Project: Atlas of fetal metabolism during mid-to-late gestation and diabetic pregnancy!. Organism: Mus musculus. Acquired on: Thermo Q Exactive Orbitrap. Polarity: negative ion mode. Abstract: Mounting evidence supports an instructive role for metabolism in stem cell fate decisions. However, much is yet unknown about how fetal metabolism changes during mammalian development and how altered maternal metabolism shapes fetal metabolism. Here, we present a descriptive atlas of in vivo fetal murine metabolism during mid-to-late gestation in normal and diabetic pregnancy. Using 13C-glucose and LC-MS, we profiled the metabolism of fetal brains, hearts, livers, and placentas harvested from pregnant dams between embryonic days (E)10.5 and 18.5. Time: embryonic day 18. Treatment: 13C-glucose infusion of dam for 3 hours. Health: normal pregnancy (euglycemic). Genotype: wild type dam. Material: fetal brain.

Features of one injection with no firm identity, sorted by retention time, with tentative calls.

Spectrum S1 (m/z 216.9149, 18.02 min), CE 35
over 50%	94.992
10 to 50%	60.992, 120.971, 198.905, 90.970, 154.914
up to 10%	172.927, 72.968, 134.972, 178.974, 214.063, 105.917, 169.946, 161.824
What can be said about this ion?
Likely inorganic or metal-containing ion. The spectrum may be mixed.

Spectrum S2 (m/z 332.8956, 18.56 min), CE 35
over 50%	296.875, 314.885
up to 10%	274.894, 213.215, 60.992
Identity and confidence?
Likely inorganic or metal-containing ion. This scan alone may not settle the call.

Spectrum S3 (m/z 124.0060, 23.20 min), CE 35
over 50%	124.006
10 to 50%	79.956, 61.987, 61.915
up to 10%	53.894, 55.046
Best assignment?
Likely inorganic or metal-containing ion. The spectrum may be mixed.
